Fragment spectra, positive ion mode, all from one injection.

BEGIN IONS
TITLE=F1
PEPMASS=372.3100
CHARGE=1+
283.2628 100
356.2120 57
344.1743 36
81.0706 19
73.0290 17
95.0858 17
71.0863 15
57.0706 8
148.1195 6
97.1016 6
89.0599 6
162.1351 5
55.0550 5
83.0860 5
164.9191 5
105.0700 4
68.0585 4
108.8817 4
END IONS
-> Best ion formula, uncertain: C21H42NO4+. RT = 634 s.
Peak assignments: m/z 283.2628 C18H35O2+ loss of C3H7NO2; m/z 105.0700 C8H9+; m/z 97.1016 C7H13+; m/z 95.0858 C7H11+; m/z 83.0860 C6H11+; m/z 81.0706 C6H9+; m/z 73.0290 C3H5O2+; m/z 71.0863 C5H11+; m/z 57.0706 C4H9+; m/z 55.0550 C4H7+

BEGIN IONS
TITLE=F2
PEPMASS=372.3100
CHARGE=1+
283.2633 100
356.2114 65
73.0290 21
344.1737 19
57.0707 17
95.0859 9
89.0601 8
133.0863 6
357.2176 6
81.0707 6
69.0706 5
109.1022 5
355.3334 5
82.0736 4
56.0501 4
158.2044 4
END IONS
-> Best ion formula, uncertain: C21H42NO4+. This scan alone may not settle the call. RT = 635 s.
Peak assignments: m/z 283.2633 C18H35O2+ loss of C3H7NO2; m/z 109.1022 C8H13+; m/z 95.0859 C7H11+; m/z 81.0707 C6H9+; m/z 73.0290 C3H5O2+; m/z 69.0706 C5H9+; m/z 57.0707 C4H9+; m/z 56.0501 C3H6N+

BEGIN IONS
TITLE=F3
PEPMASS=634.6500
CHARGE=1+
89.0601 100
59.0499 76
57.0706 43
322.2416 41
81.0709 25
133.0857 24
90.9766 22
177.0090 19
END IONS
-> Best ion formula, uncertain: C42H84NO2+. RT = 635 s.
Peak assignments: m/z 81.0709 C6H9+; m/z 59.0499 C3H7O+; m/z 57.0706 C4H9+

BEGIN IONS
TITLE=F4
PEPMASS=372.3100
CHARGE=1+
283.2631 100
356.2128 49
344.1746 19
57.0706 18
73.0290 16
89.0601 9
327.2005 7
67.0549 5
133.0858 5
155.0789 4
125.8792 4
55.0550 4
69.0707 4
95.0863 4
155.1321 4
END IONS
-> Best ion formula, uncertain: C21H42NO4+. This scan alone may not settle the call. RT = 636 s.
Peak assignments: m/z 283.2631 C18H35O2+ loss of C3H7NO2; m/z 73.0290 C3H5O2+; m/z 67.0549 C5H7+; m/z 57.0706 C4H9+

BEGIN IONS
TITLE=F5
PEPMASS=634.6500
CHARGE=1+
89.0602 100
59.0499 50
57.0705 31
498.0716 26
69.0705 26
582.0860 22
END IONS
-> Best ion formula, uncertain: C42H84NO2+. RT = 637 s.
Peak assignments: m/z 69.0705 C5H9+; m/z 59.0499 C3H7O+; m/z 57.0705 C4H9+

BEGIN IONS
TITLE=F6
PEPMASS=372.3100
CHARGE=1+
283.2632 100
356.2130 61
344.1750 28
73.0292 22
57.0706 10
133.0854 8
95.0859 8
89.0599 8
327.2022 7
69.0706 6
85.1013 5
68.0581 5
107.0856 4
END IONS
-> Best ion formula, uncertain: C21H42NO4+. This scan alone may not settle the call. RT = 637 s.
Peak assignments: m/z 283.2632 C18H35O2+ loss of C3H7NO2; m/z 107.0856 C8H11+; m/z 95.0859 C7H11+; m/z 85.1013 C6H13+; m/z 73.0292 C3H5O2+; m/z 69.0706 C5H9+; m/z 57.0706 C4H9+

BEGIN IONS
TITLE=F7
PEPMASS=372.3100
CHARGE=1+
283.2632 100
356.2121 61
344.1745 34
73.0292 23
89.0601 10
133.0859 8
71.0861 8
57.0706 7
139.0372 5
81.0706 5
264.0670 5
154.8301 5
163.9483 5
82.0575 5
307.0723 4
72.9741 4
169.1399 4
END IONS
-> Best ion formula, uncertain: C21H42NO4+. This scan alone may not settle the call. RT = 639 s.
Peak assignments: m/z 283.2632 C18H35O2+ loss of C3H7NO2; m/z 81.0706 C6H9+; m/z 73.0292 C3H5O2+; m/z 71.0861 C5H11+; m/z 57.0706 C4H9+

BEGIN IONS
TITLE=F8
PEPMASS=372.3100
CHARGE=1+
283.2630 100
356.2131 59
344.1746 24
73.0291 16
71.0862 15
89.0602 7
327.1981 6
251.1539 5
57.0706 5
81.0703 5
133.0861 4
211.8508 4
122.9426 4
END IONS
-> Best ion formula, uncertain: C21H42NO4+. This scan alone may not settle the call. RT = 640 s.
Peak assignments: m/z 283.2630 C18H35O2+ loss of C3H7NO2; m/z 81.0703 C6H9+; m/z 73.0291 C3H5O2+; m/z 71.0862 C5H11+; m/z 57.0706 C4H9+

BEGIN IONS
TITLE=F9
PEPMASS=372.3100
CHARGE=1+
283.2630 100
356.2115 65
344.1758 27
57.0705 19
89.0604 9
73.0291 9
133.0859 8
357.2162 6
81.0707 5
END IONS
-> Best ion formula, uncertain: C21H42NO4+. This scan alone may not settle the call. RT = 641 s.
Peak assignments: m/z 283.2630 C18H35O2+ loss of C3H7NO2; m/z 81.0707 C6H9+; m/z 73.0291 C3H5O2+; m/z 57.0705 C4H9+

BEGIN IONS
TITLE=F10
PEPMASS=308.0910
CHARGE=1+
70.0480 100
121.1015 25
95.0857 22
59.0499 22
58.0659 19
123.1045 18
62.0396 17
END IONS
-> Fragments with one fitting formula: 121.1015 C9H13+, 95.0857 C7H11+, 59.0499 C3H7O+, 58.0659 C3H8N+. No confident formula. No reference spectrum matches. RT = 642 s

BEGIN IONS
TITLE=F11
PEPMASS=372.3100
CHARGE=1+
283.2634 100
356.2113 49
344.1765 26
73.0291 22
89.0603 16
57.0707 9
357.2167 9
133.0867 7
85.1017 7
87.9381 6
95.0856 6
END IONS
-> Best ion formula, uncertain: C21H42NO4+. This scan alone may not settle the call. RT = 642 s.
Peak assignments: m/z 283.2634 C18H35O2+ loss of C3H7NO2; m/z 95.0856 C7H11+; m/z 85.1017 C6H13+; m/z 73.0291 C3H5O2+; m/z 57.0707 C4H9+

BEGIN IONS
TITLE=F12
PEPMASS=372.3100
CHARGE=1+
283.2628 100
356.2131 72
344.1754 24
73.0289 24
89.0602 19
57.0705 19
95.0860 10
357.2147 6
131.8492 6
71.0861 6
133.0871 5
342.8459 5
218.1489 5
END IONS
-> Best ion formula, uncertain: C21H42NO4+. This scan alone may not settle the call. RT = 644 s.
Peak assignments: m/z 283.2628 C18H35O2+ loss of C3H7NO2; m/z 95.0860 C7H11+; m/z 73.0289 C3H5O2+; m/z 71.0861 C5H11+; m/z 57.0705 C4H9+

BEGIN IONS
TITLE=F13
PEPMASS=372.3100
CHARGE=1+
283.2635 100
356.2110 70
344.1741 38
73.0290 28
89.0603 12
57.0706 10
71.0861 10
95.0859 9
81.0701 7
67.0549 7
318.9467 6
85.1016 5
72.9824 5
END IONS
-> Best ion formula, uncertain: C21H42NO4+. This spectrum alone may not be enough to confirm it. RT = 645 s.
Peak assignments: m/z 283.2635 C18H35O2+ loss of C3H7NO2; m/z 95.0859 C7H11+; m/z 85.1016 C6H13+; m/z 81.0701 C6H9+; m/z 73.0290 C3H5O2+; m/z 71.0861 C5H11+; m/z 67.0549 C5H7+; m/z 57.0706 C4H9+

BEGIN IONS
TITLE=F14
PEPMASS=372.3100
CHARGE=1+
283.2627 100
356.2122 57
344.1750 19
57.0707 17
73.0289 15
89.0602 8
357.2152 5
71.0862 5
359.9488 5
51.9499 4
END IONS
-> Best ion formula, uncertain: C21H42NO4+. This spectrum alone may not be enough to confirm it. RT = 646 s.
Peak assignments: m/z 283.2627 C18H35O2+ loss of C3H7NO2; m/z 73.0289 C3H5O2+; m/z 71.0862 C5H11+; m/z 57.0707 C4H9+

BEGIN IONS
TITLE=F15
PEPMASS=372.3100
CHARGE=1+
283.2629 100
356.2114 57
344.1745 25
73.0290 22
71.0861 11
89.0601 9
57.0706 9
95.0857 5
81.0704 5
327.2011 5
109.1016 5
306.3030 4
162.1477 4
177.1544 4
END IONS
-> Best ion formula, uncertain: C21H42NO4+. This spectrum alone may not be enough to confirm it. RT = 647 s.
Peak assignments: m/z 283.2629 C18H35O2+ loss of C3H7NO2; m/z 109.1016 C8H13+; m/z 95.0857 C7H11+; m/z 81.0704 C6H9+; m/z 73.0290 C3H5O2+; m/z 71.0861 C5H11+; m/z 57.0706 C4H9+

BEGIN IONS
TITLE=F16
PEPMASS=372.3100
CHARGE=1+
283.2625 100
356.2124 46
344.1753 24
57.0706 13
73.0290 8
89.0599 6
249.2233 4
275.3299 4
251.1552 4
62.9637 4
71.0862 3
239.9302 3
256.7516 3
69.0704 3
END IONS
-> Best ion formula, uncertain: C21H42NO4+. This spectrum alone may not be enough to confirm it. RT = 648 s.
Peak assignments: m/z 283.2625 C18H35O2+ loss of C3H7NO2; m/z 73.0290 C3H5O2+; m/z 57.0706 C4H9+

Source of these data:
Organism: Papio
Acquired on: Q Exactive
Preparation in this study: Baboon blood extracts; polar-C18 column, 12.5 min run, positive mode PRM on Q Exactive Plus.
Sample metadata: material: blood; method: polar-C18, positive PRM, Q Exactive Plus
Study: Massive UTEP BB Pos PRM 04192019
